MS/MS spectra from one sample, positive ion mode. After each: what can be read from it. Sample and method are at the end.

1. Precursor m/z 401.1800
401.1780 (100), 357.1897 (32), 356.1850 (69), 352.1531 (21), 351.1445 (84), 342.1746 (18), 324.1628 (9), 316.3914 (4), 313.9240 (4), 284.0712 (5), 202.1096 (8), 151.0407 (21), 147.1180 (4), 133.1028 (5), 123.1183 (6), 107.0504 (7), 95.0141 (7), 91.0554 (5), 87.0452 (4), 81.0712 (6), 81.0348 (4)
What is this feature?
Ion formula probably C17H30NaO9+. This scan alone may not settle the call. Observed at 3.7 min.

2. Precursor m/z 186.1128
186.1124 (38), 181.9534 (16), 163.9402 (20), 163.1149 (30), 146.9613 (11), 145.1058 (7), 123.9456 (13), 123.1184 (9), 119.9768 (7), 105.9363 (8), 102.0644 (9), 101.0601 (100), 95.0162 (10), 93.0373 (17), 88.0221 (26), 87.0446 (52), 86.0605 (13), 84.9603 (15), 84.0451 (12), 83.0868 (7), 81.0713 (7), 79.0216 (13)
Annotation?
Ion formula probably C9H16NO3+. Observed at 3.6 min.
Fragment ions: 84.0451 C4H6NO+ loss of C5H10O2; 86.0605 C4H8NO+ loss of C5H8O2; 87.0446 C4H7O2+ loss of C5H9NO; 101.0601 C5H9O2+ loss of C4H7NO; 186.1124 precursor

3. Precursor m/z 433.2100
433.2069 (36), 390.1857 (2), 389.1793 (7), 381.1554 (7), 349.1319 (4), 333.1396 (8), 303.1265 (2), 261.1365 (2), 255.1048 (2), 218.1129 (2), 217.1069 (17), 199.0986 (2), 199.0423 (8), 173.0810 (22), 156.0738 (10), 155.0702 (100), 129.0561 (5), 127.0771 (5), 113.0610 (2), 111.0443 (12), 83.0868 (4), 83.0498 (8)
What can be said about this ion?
By mass alone: 155.0702 C8H11O3+, 111.0443 C6H7O2+, 83.0498 C5H7O+. No confident formula. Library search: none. Observed at 3.7 min.

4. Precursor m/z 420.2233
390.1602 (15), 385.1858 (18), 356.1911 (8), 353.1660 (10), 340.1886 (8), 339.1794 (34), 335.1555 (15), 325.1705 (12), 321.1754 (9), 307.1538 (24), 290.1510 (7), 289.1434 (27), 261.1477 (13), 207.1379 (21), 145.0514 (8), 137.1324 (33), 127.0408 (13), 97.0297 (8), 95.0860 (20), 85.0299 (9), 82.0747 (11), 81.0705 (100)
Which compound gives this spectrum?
Ion formula probably C19H34NO9+. This ion alone may not settle the call. Observed at 3.7 min.
Fragment ions: 81.0705 C6H9+; 95.0860 C7H11+; 137.1324 C10H17+; 207.1379 C13H19O2+; 289.1434 C17H21O4+ loss of C2H13NO5; 307.1538 C17H23O5+ loss of C2H11NO4; 339.1794 C18H27O6+ loss of CH7NO3; 356.1911 C14H30NO9+ loss of C5H4; 385.1858 C19H29O8+ loss of H2O + NH3

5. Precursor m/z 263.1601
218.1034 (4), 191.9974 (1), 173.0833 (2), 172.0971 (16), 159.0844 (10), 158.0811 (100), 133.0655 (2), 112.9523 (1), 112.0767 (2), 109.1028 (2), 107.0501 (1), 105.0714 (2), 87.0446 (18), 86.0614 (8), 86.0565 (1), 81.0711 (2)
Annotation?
Ion formula probably C11H23N2O5+. This scan alone may not settle the call. Observed at 3.7 min.
Fragment ions: 87.0446 C4H7O2+ loss of C7H16N2O3; 158.0811 C7H12NO3+ loss of C4H11NO2; 172.0971 C8H14NO3+ loss of C3H9NO2; 218.1034 C9H16NO5+ loss of C2H7N

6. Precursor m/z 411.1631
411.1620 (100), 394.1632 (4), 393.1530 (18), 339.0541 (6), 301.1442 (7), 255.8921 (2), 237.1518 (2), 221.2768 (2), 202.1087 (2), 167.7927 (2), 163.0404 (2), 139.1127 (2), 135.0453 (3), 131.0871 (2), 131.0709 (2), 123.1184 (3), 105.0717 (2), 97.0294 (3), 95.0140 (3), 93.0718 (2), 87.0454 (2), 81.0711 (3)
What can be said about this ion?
Ion formula probably C18H28NaO9+. This ion alone may not settle the call. Observed at 3.5 min.

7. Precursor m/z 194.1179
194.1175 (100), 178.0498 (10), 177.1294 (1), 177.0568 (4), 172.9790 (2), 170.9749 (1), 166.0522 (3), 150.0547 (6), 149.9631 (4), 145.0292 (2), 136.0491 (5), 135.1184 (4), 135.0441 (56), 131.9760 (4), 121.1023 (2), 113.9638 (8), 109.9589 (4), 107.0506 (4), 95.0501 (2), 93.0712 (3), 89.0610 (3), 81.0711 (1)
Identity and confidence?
Likely formula C11H15NO2 ([M+H]+, ion C11H16NO2+). Observed at 3.5 min.
Fragment ions: 135.0441 C8H7O2+ loss of C3H9N; 150.0547 C8H8NO2+ loss of C3H8; 194.1175 precursor

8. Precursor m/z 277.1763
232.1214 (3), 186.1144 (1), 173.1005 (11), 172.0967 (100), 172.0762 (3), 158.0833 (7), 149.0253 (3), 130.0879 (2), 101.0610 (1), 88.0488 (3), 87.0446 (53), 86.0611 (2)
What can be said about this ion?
Ion formula probably C12H25N2O5+. Observed at 3.5 min.
Fragment ions: 87.0446 C4H7O2+ loss of C8H18N2O3; 172.0967 C8H14NO3+ loss of C4H11NO2

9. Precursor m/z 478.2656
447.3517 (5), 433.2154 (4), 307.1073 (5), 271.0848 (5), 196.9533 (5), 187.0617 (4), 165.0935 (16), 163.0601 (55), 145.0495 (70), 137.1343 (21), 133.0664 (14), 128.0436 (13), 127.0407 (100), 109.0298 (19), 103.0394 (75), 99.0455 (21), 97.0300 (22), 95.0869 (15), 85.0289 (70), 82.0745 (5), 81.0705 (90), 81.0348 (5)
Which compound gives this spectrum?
Likely formula C22H36O10 ([M+NH4]+, ion C22H40NO10+). This scan alone may not settle the call. Observed at 3.6 min.
Fragment ions: 81.0705 C6H9+; 85.0289 C4H5O2+; 103.0394 C4H7O3+; 145.0495 C6H9O4+; 163.0601 C6H11O5+
Candidates for C22H36O10 [M+NH4]+, with the chance of each: C=CC(C)(CCC=C(C)C)OC1OC(COC(=O)CC(C)(O)CC(=O)O)C(O)C(O)C1O (0.14); not listed (0.86)

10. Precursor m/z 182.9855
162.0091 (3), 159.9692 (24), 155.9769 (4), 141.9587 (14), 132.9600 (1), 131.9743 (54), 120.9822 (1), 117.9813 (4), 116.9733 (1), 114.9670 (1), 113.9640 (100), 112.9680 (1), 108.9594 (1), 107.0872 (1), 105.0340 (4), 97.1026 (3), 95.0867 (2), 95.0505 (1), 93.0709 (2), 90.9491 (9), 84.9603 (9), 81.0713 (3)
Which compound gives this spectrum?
Likely inorganic or metal-containing ion. Observed at 3.6 min.

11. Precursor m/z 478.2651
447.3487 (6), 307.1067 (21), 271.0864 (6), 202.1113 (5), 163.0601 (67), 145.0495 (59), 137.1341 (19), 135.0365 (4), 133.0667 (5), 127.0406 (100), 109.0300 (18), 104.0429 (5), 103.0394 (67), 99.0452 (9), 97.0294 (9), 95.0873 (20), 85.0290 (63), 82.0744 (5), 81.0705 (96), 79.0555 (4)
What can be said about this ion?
Ion formula C22H40NO10+; adduct and structure open. This scan alone may not settle the call. Observed at 3.7 min.
Fragment ions: 81.0705 C6H9+; 85.0290 C4H5O2+; 97.0294 C5H5O2+; 99.0452 C5H7O2+; 103.0394 C4H7O3+; 145.0495 C6H9O4+; 163.0601 C6H11O5+

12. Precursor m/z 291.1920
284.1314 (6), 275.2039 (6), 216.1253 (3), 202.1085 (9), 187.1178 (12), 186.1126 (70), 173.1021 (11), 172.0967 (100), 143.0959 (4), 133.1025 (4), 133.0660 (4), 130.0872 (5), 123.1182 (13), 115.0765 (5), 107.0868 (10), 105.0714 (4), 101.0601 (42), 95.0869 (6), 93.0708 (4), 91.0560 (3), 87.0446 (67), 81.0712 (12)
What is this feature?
By mass alone: 101.0601 C5H9O2+, 87.0446 C4H7O2+. Formula candidates: C13H27N2O5+ (score 0.14, explains 48%). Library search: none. Observed at 3.7 min.

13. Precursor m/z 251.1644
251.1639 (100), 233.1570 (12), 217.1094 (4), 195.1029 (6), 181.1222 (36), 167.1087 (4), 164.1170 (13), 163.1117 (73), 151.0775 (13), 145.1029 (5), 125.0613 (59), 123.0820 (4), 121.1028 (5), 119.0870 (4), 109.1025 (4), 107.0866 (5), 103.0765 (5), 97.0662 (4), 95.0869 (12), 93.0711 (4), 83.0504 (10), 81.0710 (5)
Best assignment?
Likely formula C15H22O3 ([M+H]+, ion C15H23O3+). Observed at 3.5 min.

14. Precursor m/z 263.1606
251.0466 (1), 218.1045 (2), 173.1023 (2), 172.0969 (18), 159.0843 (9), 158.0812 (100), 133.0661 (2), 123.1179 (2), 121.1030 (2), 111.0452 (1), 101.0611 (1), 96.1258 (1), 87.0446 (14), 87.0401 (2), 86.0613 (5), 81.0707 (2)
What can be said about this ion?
Ion formula probably C11H23N2O5+. Observed at 3.6 min.
Fragment ions: 87.0446 C4H7O2+ loss of C7H16N2O3; 158.0812 C7H12NO3+ loss of C4H11NO2; 172.0969 C8H14NO3+ loss of C3H9NO2
Candidates, with the chance of each: NCCOCCOCCNC(=O)CCCC(=O)O as [M+H]+ (0.06); 2-(butanoylamino)-5-ethoxy-5-oxopentanoic acid, CCCC(=O)NC(CCC(=O)OCC)C(=O)O as [M+NH4]+ (0.06); not listed (0.88)

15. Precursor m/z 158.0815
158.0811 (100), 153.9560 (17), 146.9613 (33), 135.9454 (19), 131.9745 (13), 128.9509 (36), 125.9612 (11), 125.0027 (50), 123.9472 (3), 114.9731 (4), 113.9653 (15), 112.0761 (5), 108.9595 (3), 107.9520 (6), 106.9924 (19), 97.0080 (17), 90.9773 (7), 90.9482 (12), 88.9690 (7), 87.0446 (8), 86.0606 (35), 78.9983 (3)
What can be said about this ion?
Ion formula probably C7H12NO3+. This ion alone may not settle the call. Some main peaks are unassigned, so the spectrum may be mixed. Observed at 3.5 min.

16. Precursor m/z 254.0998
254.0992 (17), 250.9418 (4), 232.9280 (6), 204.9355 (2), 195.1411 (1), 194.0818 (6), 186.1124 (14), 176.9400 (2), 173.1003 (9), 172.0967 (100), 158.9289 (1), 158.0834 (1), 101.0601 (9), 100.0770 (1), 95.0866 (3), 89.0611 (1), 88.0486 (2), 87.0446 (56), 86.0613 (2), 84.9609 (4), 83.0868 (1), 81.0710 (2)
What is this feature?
Tentatively 2-[acetyl(2-acetyloxyethyl)amino]ethyl acetate, CC(=O)OCCN(CCOC(C)=O)C(C)=O (C10H17NO5, [M+Na]+). Class: Carboxylic acids and derivatives. Observed at 3.7 min.
Fragment ions: 87.0446 C4H7O2+ loss of C6H10NNaO3; 101.0601 C5H9O2+ loss of C5H8NNaO3; 172.0967 C8H14NO3+ loss of C2H3NaO2; 186.1124 C9H16NO3+ loss of CHNaO2; 194.0818 C10H12NO3+ loss of H5NaO2; 254.0992 precursor
Candidates for C10H17NO5 [M+Na]+, with the chance of each: 2-[acetyl(2-acetyloxyethyl)amino]ethyl acetate, CC(=O)OCCN(CCOC(C)=O)C(C)=O (0.64); not listed (0.36)

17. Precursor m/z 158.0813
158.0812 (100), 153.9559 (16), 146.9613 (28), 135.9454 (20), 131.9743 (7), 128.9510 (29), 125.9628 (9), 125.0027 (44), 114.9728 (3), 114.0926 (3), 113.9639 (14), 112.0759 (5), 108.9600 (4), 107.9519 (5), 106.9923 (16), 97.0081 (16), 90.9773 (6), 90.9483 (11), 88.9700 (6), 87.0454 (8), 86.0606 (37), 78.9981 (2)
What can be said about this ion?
Ion formula C7H12NO3+; adduct and structure open. This ion alone may not settle the call. Some main peaks are unassigned, so the spectrum may be mixed. Observed at 3.6 min.

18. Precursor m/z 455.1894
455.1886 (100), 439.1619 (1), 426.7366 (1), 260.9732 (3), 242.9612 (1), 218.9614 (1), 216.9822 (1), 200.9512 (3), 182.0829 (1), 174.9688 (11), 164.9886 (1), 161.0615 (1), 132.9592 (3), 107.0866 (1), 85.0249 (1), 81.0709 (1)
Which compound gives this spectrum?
Ion formula C20H32NaO10+; adduct and structure open. This ion alone may not settle the call. Observed at 3.6 min.

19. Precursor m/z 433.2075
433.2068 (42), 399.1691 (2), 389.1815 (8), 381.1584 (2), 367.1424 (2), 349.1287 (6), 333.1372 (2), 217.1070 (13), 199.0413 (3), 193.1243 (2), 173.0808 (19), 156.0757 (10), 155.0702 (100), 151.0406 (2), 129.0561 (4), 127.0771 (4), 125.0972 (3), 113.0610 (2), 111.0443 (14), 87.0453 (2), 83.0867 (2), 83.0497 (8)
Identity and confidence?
Tentatively 1,4,7,14,17,20-hexaoxacyclohexacosane-8,13,21,26-tetrone, O=C1CCCCC(=O)OCCOCCOC(=O)CCCCC(=O)OCCOCCO1 (C20H32O10, [M+H]+). Class: Carboxylic acids and derivatives. Observed at 3.6 min.
Fragment ions: 83.0497 C5H7O+; 111.0443 C6H7O2+; 155.0702 C8H11O3+; 173.0808 C8H13O4+; 217.1070 C10H17O5+; 349.1287 C18H21O7+ loss of C2H12O3; 389.1815 C18H29O9+ loss of C2H4O; 433.2068 precursor
Candidates for C20H32O10 [M+H]+, with the chance of each: 1,4,7,14,17,20-hexaoxacyclohexacosane-8,13,21,26-tetrone, O=C1CCCCC(=O)OCCOCCOC(=O)CCCCC(=O)OCCOCCO1 (0.65); not listed (0.35)

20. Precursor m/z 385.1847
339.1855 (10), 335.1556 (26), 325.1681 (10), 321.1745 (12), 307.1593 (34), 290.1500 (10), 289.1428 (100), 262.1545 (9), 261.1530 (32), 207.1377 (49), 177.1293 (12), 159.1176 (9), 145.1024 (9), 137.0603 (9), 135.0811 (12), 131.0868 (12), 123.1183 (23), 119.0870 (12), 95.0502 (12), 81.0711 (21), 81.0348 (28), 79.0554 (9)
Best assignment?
By mass alone: 159.1176 C12H15+, 137.0603 C8H9O2+, 135.0811 C9H11O+. No confident formula. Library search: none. Observed at 3.7 min.

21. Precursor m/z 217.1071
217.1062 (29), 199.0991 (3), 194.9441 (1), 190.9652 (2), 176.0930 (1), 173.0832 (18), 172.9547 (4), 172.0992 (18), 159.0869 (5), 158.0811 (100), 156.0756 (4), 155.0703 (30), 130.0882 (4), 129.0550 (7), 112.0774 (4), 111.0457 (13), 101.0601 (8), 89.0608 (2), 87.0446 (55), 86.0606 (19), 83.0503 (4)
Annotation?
Ion formula probably C9H14N4NaO+. The call may need more than this one scan. Observed at 3.5 min.

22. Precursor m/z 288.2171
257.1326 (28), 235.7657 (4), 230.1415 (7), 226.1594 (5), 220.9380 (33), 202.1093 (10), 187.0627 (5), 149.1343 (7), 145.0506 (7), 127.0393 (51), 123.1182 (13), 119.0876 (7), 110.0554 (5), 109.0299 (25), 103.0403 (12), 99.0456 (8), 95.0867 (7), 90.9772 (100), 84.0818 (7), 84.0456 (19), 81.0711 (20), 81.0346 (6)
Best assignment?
Ion formula probably C15H30NO4+. Some main peaks are unassigned, so the spectrum may be mixed. Observed at 3.7 min.

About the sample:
Source: Zea mays
MS platform: Q-Exactive
Method: Q-Exactive LC-MS/MS
Health: healthy
Title: 3D-Maize I
